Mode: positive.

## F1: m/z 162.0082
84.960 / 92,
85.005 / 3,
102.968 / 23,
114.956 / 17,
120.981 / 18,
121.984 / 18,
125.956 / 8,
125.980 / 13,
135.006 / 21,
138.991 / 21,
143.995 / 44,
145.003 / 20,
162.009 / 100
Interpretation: Reads as inorganic or metal-containing ion. This scan alone may not settle the call. Confidence 0.74. Elutes at 1.7 min.

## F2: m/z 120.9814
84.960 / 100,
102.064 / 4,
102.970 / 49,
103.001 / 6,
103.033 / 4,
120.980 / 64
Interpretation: Reads as inorganic or metal-containing ion. This scan alone may not settle the call. Confidence 0.75. Elutes at 2.0 min.

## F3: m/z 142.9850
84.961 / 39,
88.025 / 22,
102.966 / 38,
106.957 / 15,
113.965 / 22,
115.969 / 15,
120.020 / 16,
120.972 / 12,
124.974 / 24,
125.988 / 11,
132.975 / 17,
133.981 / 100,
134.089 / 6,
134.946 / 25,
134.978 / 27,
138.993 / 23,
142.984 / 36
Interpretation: Reads as inorganic or metal-containing ion. This scan alone may not settle the call. Confidence 0.76. Elutes at 1.7 min.

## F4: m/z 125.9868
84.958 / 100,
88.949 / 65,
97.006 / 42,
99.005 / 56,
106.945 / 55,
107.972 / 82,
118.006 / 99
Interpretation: Reads as inorganic or metal-containing ion. This scan alone may not settle the call. Confidence 0.64. Elutes at 1.6 min.

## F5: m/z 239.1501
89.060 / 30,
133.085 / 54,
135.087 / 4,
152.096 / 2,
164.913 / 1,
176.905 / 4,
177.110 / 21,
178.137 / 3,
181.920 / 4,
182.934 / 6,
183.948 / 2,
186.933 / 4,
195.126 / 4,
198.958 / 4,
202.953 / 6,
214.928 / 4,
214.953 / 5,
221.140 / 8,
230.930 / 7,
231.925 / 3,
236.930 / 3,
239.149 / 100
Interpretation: Likely pentaethylene glycol, OCCOCCOCCOCCOCCO (C10H22O6, [M+H]+). This scan alone may not settle the call. Confidence 0.81. Elutes at 1.7 min.
Possible structures for C10H22O6 [M+H]+ (probability): pentaethylene glycol, OCCOCCOCCOCCOCCO 0.81; other 0.19
Assigned peaks: 89.060 C4H9O2+ (piece *CCOCCO); 133.085 C6H13O3+ (piece *CCOCCOCCO); 221.140 C10H21O5+ (H2O lost); 239.149 precursor

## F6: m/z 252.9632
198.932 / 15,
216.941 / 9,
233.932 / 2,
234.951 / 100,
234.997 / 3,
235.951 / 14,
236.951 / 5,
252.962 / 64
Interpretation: Reads as inorganic or metal-containing ion. Confidence 0.80. Elutes at 2.0 min.

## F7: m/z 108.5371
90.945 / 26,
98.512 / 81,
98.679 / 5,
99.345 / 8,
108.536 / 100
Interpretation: Reads as inorganic or metal-containing ion. This scan alone may not settle the call. Confidence 0.78. Elutes at 1.9 min.

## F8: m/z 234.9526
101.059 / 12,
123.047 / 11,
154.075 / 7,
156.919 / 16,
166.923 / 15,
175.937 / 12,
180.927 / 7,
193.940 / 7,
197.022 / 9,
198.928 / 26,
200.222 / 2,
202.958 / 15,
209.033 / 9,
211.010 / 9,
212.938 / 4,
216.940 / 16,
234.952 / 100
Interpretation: Reads as inorganic or metal-containing ion. This scan alone may not settle the call. Confidence 0.78. Elutes at 2.0 min.

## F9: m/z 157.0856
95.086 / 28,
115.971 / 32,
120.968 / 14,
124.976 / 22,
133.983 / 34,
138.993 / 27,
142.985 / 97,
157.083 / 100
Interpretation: Reads as inorganic or metal-containing ion. Confidence 0.80. Elutes at 1.9 min.

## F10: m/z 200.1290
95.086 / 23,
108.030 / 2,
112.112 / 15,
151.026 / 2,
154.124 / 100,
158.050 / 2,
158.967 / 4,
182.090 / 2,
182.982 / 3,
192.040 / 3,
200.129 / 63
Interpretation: C10H18NO3+; most likely C10H17NO3 as [M+H]+. No structure assigned. Confidence 0.84. Elutes at 2.0 min.
Possible structures for C10H17NO3 [M+H]+ (probability): 1-acetamido-4-methylcyclohexane-1-carboxylic acid, CC(=O)NC1(C(=O)O)CCC(C)CC1 0.15; other 0.85
Assigned peaks: 95.086 C7H11+ (C3H7NO3 lost); 112.112 C7H14N+ (C3H4O3 lost); 154.124 C9H16NO+ (CH2O2 lost); 200.129 precursor

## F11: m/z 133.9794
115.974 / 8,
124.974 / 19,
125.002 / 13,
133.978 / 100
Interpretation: Reads as inorganic or metal-containing ion. This scan alone may not settle the call. Confidence 0.77. Elutes at 1.9 min.

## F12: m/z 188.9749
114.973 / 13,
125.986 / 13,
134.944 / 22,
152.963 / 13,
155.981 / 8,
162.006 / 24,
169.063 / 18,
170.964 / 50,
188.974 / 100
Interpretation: Reads as inorganic or metal-containing ion. Confidence 0.80. Elutes at 1.8 min.

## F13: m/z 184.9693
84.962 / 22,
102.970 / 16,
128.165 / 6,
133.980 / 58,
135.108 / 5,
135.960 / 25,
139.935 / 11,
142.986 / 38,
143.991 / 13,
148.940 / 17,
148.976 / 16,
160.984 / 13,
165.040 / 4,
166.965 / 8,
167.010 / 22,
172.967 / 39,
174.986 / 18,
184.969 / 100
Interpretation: Reads as inorganic or metal-containing ion. This scan alone may not settle the call. Confidence 0.78. Elutes at 1.7 min.

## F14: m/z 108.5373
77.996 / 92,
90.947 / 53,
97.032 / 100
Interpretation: Reads as inorganic or metal-containing ion. This scan alone may not settle the call. Confidence 0.78. Elutes at 2.0 min.

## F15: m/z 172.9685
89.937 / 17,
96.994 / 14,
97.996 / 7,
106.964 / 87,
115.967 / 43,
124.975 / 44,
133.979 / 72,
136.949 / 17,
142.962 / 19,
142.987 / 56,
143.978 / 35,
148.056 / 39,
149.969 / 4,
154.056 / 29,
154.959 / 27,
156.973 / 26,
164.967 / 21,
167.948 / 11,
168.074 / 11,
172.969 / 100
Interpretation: Reads as inorganic or metal-containing ion. This scan alone may not settle the call. Confidence 0.78. Elutes at 1.7 min.

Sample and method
Source: Homo sapiens
Acquired on: maXis
Preparation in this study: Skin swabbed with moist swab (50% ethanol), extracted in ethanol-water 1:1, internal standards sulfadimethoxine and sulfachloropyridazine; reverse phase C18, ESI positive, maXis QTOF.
Clinical group: healthy
Extract: ethanol-water 1:1
Material: facial skin swab
Method: C18 reverse phase, ESI positive, maXis
Dataset: Shiseido skin samples
Repository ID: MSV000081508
